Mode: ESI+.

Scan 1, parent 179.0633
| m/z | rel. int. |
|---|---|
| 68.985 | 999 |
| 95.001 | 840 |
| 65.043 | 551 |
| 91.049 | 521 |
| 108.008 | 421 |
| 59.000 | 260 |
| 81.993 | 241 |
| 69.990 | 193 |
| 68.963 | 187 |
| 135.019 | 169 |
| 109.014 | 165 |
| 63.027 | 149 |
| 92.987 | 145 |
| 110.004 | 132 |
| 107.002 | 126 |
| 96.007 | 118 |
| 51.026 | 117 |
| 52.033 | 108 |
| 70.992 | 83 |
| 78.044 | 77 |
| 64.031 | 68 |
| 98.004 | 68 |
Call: Ion formula probably C9H11N2S+. A better scan would help confirm this. Some main peaks are unassigned, so the spectrum may be mixed. tR 1.2 min.

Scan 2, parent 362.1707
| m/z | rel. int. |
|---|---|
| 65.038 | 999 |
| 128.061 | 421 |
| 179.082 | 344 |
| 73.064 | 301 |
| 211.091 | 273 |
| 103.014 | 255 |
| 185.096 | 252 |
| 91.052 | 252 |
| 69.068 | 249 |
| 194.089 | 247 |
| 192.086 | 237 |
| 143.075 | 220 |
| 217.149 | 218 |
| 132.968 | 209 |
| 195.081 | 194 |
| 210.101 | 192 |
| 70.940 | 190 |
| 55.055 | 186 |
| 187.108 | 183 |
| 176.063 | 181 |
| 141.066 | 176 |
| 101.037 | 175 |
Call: Fragments with one fitting formula: 55.055 C4H7+. tR 1.3 min.

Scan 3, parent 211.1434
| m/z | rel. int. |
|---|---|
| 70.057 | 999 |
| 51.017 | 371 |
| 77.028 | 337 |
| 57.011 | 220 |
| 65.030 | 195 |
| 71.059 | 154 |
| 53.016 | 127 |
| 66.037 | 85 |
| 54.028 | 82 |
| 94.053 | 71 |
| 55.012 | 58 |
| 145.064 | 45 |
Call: Ion formula probably C11H19N2O2+. A better scan would help confirm this. Some main peaks are unassigned, so the spectrum may be mixed. tR 1.2 min.

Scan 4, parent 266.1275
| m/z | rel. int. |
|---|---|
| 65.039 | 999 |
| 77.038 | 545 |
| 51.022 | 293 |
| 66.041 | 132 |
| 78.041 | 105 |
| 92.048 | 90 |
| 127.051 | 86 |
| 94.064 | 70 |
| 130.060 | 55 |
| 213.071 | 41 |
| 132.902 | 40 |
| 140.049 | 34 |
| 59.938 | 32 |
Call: C16H16N3O+; most likely C16H15N3O as [M+H]+. No structure assigned. tR 1.2 min.
Assigned peaks: m/z 51.022 C4H3+ | m/z 65.039 C5H5+ | m/z 77.038 C6H5+ | m/z 92.048 C6H6N+ | m/z 94.064 C6H8N+

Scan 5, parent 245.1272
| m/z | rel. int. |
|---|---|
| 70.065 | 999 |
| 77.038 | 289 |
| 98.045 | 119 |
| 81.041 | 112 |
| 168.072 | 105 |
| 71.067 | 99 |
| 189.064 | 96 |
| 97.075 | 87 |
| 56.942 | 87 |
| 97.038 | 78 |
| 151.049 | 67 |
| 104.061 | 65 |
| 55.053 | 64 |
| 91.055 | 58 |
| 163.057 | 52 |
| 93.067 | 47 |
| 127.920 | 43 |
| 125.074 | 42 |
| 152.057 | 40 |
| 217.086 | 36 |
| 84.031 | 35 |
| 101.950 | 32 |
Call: Ion formula probably C14H17N2O2+. tR 1.3 min.
Assigned peaks: m/z 55.053 C4H7+ | m/z 70.065 C4H8N+ | m/z 77.038 C6H5+ | m/z 91.055 C7H7+ | m/z 93.067 C2H9N2O2+ | m/z 97.038 C4H5N2O+ | m/z 97.075 C5H9N2+ | m/z 151.049 C7H7N2O2+ (loss of C7H10) | m/z 189.064 C10H9N2O2+ (loss of C4H8)

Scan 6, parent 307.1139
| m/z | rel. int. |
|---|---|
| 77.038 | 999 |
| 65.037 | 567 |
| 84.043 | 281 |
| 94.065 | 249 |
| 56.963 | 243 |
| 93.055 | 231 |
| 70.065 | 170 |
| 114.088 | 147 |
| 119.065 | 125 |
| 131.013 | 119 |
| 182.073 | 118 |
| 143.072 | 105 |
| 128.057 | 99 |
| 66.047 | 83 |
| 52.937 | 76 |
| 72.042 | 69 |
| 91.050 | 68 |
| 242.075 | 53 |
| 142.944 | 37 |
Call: Fragments with one fitting formula: 70.065 C4H8N+. Possible markers: 70.065 (proline immonium). tR 1.2 min.

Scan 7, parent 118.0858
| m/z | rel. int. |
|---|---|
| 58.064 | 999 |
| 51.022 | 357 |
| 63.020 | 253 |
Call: The ion is C5H12NO2+. A better scan would help confirm this. tR 1.1 min.
Assigned peaks: m/z 51.022 C4H3+ (loss of CH9NO2) | m/z 58.064 C3H8N+ (loss of C2H4O2)

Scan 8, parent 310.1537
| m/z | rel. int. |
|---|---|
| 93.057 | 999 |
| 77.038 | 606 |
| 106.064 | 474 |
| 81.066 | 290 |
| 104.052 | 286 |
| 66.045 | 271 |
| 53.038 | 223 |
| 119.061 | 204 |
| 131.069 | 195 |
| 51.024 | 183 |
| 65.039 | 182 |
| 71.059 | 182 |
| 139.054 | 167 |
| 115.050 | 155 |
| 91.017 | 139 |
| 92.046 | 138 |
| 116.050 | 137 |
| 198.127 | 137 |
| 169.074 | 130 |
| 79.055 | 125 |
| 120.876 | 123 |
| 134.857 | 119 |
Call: C18H20N3O2+; most likely C18H19N3O2 as [M+H]+. No structure assigned. tR 1.3 min.
Assigned peaks: m/z 53.038 C4H5+ | m/z 65.039 C5H5+ | m/z 71.059 C3H7N2+ | m/z 77.038 C6H5+ | m/z 79.055 C6H7+ | m/z 106.064 C7H8N+ | m/z 115.050 C4H7N2O2+ | m/z 116.050 C8H6N+ | m/z 119.061 C7H7N2+ | m/z 139.054 C11H7+ | m/z 169.074 C11H9N2+ | m/z 198.127 C14H16N+

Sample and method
Organism: Antarctic bacteria
Acquired on: Agilent QTOF
Medium: ES
Title: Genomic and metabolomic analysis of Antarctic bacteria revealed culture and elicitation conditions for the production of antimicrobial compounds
